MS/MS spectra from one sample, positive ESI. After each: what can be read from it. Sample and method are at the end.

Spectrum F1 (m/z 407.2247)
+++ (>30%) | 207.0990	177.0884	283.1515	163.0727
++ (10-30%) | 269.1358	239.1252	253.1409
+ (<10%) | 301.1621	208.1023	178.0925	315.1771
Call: Likely formula C15H30N6O7 ([M+H]+, ion C15H31N6O7+). RT 4.5 min.
Structure candidates for C15H30N6O7 [M+H]+, most likely first: COCOCN(COC)c1nc(N(CO)COC)nc(N(COC)COC)n1: 0.49; none of these: 0.51

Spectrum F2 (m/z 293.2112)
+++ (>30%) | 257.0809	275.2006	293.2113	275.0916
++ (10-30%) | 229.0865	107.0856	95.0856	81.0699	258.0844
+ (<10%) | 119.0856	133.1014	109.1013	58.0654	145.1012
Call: Ion formula C18H29O3+; adduct and structure open. Some main peaks are unassigned, so the spectrum may be mixed. RT 4.4 min.

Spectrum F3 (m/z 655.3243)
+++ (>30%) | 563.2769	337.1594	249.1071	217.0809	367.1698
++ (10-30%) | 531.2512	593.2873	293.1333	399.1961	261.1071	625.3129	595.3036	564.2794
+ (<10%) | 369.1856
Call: Precursor loses CH2O to 625.3129, C2H4O2 to 595.3036. RT 4.5 min.

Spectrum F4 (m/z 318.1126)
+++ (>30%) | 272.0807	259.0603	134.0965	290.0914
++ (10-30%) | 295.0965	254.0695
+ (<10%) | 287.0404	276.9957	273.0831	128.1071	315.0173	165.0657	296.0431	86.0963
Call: By mass alone: 134.0965 C9H12N+, 128.1071 C7H14NO+, 86.0963 C5H12N+. RT 4.5 min.

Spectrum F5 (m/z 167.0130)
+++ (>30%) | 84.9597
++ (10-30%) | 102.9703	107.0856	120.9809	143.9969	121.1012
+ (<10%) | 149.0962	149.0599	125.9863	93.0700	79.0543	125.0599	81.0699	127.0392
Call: Reads as calcium adduct ion (CaC5H7N2O2+). RT 4.4 min.

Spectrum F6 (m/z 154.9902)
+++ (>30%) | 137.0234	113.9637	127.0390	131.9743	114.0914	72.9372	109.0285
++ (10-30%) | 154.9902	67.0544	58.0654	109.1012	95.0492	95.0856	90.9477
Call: Reads as iron adduct ion (FeC4H7N2O+). RT 4.4 min.

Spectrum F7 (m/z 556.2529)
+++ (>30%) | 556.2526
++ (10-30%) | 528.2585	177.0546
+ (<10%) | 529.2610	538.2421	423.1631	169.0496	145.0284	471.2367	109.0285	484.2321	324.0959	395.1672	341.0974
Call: Likely formula C29H35N5O5 ([M+Na]+, ion C29H35N5NaO5+). Class: Carboxylic acids and derivatives. A better scan would help confirm this. RT 4.4 min.

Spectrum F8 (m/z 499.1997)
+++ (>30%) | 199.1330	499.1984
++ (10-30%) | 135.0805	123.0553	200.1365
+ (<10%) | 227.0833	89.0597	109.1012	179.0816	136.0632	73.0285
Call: Tentative composition C28H27N4O5+. A better scan would help confirm this. RT 4.5 min.

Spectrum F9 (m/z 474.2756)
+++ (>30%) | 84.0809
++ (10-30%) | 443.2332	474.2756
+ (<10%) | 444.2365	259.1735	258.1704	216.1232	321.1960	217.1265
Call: Tentative composition C29H36N3O3+. RT 4.5 min.

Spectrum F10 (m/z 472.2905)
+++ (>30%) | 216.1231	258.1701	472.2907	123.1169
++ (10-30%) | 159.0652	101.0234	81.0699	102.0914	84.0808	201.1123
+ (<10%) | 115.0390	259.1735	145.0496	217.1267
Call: Tentative composition C24H42NO8+. A better scan would help confirm this. RT 4.5 min.

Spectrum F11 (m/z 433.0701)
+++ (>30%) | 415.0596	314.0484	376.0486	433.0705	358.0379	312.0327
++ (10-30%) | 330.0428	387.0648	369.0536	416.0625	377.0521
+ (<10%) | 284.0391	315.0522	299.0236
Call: Reads as iron adduct ion (FeC18H21N2O7+). RT 4.5 min.

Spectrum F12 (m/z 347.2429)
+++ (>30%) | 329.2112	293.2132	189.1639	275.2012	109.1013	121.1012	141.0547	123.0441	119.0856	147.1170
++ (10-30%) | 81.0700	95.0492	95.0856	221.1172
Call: Likely formula C18H34O6 ([M+H]+, ion C18H35O6+). RT 4.5 min.

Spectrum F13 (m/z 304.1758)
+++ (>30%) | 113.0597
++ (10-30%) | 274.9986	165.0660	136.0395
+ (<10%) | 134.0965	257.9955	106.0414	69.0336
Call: Tentatively C=C(C)C(=O)OCCOCCOCCOC(=O)C(=C)C or a related isomer (C14H22O6, [M+NH4]+). Class: Carboxylic acids and derivatives. RT 4.4 min.
Structure candidates for C14H22O6 [M+NH4]+, most likely first: C=C(C)C(=O)OCCOCCOCCOC(=O)C(=C)C: 0.45; none of these: 0.55

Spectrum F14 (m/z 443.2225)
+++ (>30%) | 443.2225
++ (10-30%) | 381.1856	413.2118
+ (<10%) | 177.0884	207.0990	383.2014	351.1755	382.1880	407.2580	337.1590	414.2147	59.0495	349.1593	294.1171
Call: Tentatively COCOCN(COC)c1nc(N(COC)COC)nc(N(COC)COC)n1 or a related isomer (C16H32N6O7, [M+Na]+). RT 4.5 min.
Structure candidates for C16H32N6O7 [M+Na]+, most likely first: COCOCN(COC)c1nc(N(COC)COC)nc(N(COC)COC)n1: 0.20; COCN(COC)c1nc(N(COC)COC)nc(N(COC)COCCO)n1 (in silico): 0.04; none of these: 0.76

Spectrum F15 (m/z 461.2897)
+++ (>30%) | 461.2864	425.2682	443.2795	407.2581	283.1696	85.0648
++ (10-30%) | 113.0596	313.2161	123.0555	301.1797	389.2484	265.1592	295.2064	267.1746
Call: Precursor loses H2O to 443.2795, 2 H2O to 425.2682, 3 H2O to 407.2581. By mass alone: 123.0555 C6H7N2O+, 113.0596 C6H9O2+, 85.0648 C5H9O+. RT 4.5 min.

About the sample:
MS platform: Q Exactive
Method: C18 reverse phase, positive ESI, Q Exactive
Extract: ethyl acetate
Time: 3 weeks
Material: fungal culture extract
Run type: medium control
Project: Chemical and Genetic Fungal Diversity
